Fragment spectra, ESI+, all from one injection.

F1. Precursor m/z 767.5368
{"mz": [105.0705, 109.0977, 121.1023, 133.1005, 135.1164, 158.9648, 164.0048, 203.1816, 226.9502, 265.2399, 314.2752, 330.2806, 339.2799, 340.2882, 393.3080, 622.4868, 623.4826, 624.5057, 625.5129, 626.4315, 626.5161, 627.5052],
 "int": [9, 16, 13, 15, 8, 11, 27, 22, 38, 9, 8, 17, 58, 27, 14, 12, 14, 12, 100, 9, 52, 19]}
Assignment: Neutral losses: C2H8NO4P to 626.5161. Small ions: 121.1023 C9H13+. tR 644 s.

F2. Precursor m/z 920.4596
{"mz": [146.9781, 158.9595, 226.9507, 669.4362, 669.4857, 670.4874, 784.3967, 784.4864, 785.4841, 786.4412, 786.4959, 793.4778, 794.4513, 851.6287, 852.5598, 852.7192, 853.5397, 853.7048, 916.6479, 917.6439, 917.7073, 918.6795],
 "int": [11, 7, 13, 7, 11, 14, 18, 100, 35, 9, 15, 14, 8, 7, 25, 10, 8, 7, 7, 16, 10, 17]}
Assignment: [M+Na]+ of C45H71NO17; best candidate, uncertain: midecamycin acetate, CCC(=O)OC1CC(=O)OC(C)CC=CC=CC(OC(C)=O)C(C)CC(CC=O)C(OC2OC(C)C(OC3CC(C)(OC(C)=O)C(OC(=O)CC)C(C)O3)C(N(C)C)C2O)C1OC. tR 647 s.
Ranked candidates for C45H71NO17 [M+Na]+: midecamycin acetate, CCC(=O)OC1CC(=O)OC(C)CC=CC=CC(OC(C)=O)C(C)CC(CC=O)C(OC2OC(C)C(OC3CC(C)(OC(C)=O)C(OC(=O)CC)C(C)O3)C(N(C)C)C2O)C1OC (58%) | none of these (42%)
Peak assignments: m/z 785.4841 C43H70NaO11+

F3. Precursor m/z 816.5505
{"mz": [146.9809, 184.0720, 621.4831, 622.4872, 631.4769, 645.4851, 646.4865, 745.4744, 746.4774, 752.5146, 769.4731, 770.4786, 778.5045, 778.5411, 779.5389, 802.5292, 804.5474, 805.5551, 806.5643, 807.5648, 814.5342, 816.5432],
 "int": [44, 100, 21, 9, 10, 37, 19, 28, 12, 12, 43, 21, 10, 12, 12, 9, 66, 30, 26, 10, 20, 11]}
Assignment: Ion formula probably C47H79NO8P+. tR 734 s.
Peak assignments: m/z 745.4744 C43H70O8P+ | m/z 778.5411 C44H77NO8P+ | m/z 802.5292 C46H77NO8P+ | m/z 816.5432 precursor

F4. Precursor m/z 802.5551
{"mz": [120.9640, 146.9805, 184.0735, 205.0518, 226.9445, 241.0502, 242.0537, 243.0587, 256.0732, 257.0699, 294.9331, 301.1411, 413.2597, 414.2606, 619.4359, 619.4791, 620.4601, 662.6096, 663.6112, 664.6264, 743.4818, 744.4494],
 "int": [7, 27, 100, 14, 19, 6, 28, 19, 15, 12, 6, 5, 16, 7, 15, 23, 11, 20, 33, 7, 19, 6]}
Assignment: Ion formula probably C43H81NO10P+. Class: Glycerophospholipids. tR 657 s.
Peak assignments: m/z 241.0502 C14H9O4+ | m/z 662.6096 C42H80NO4+ | m/z 743.4818 C40H72O10P+

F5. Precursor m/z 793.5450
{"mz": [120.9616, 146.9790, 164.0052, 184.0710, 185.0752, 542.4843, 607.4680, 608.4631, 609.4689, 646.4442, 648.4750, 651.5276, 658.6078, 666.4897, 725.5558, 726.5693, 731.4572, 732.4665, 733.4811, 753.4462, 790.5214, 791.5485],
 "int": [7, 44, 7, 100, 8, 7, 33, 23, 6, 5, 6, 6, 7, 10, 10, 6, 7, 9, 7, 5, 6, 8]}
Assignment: A weak lead: PC 36:7, C44H74NO8P, [M+NH4]+. tR 723 s.

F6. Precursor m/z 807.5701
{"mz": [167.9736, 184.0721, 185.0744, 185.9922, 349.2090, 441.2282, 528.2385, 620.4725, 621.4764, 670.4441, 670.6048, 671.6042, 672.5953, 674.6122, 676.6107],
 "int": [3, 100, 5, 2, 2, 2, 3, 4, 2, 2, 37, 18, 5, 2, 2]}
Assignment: A weak lead: PC 38:6, C46H80NO8P, [M+H]+. The selected precursor is its M+1 isotope peak. tR 685 s.

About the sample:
Source given for the study: animalia
Mass spectrometer: maXis
Preparation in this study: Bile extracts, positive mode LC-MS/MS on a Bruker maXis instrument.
Material: gallbladder
Method: positive mode LC-MS/MS, maXis
Title: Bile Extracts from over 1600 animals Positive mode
